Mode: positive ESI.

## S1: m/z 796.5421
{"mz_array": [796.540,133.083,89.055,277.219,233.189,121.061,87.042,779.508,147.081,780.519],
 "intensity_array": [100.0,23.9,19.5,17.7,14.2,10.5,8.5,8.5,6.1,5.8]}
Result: Ion formula probably C40H78NO14+. A better scan would help confirm this. RT 874 s.

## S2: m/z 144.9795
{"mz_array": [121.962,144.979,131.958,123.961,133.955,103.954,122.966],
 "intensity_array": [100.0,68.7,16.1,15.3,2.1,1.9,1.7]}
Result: Likely inorganic or metal-containing ion. Confidence 0.80. RT 874 s.

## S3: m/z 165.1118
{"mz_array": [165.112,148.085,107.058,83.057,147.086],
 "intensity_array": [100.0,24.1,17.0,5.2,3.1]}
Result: Ion formula probably C8H13N4+. A better scan would help confirm this. RT 875 s.

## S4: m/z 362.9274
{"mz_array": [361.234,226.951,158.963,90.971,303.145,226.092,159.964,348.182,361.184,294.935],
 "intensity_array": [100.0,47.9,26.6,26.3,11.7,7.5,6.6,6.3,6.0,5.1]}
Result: Likely inorganic or metal-containing ion. A better scan would help confirm this. Confidence 0.78. RT 875 s.

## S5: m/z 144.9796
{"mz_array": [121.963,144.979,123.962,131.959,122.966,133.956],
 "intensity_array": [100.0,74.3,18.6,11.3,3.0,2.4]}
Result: Likely inorganic or metal-containing ion. A better scan would help confirm this. Confidence 0.78. RT 876 s.

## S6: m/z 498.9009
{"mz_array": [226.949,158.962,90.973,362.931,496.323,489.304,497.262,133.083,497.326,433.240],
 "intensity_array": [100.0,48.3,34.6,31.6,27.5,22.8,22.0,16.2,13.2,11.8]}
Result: Likely inorganic or metal-containing ion. A better scan would help confirm this. Confidence 0.77. RT 876 s.

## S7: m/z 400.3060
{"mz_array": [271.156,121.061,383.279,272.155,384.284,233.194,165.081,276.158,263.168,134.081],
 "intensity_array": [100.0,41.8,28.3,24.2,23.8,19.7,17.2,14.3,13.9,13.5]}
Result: Ion formula C22H42NO5+; adduct and structure open. A better scan would help confirm this. Some main peaks are unassigned, so the spectrum may be mixed. RT 876 s.

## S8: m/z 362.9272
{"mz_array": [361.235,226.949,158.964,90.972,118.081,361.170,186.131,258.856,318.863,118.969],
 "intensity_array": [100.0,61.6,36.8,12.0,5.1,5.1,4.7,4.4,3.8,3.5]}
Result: Likely inorganic or metal-containing ion. A better scan would help confirm this. Confidence 0.78. RT 877 s.

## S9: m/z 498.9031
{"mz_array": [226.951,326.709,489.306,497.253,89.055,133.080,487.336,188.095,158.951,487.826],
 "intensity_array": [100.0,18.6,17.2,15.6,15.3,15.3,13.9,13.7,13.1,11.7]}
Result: Likely inorganic or metal-containing ion. A better scan would help confirm this. Confidence 0.78. RT 877 s.

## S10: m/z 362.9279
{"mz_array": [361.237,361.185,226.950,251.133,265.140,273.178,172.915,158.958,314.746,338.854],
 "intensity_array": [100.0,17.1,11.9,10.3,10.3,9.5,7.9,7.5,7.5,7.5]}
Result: Likely inorganic or metal-containing ion. A better scan would help confirm this. Confidence 0.77. RT 878 s.

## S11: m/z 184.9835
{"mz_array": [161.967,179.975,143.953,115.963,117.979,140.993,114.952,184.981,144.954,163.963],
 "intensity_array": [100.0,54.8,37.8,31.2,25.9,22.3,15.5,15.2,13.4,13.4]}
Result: Likely inorganic or metal-containing ion. Confidence 0.80. RT 879 s.

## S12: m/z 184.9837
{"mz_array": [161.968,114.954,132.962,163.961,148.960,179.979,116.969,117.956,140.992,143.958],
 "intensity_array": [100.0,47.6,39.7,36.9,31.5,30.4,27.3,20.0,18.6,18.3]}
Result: Likely inorganic or metal-containing ion. Confidence 0.80. RT 881 s.

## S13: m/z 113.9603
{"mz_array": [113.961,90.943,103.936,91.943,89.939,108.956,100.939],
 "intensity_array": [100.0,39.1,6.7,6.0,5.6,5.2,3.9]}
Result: Likely inorganic or metal-containing ion. A better scan would help confirm this. Confidence 0.76. RT 884 s.

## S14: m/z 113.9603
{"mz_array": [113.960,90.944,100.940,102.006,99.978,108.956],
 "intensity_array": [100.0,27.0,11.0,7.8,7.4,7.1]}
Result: Likely inorganic or metal-containing ion. A better scan would help confirm this. Confidence 0.75. RT 886 s.

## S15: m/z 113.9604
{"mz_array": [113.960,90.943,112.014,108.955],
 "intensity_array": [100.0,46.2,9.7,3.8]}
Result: Likely inorganic or metal-containing ion. A better scan would help confirm this. Confidence 0.69. RT 887 s.

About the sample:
Source: Citrus sinensis
Mass spectrometer: maXis 4G
Sample metadata: material: leaf; extract: ethanol (100%)
Title: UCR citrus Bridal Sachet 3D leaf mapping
Keywords: citrus, orange, HLB, greening, leaf
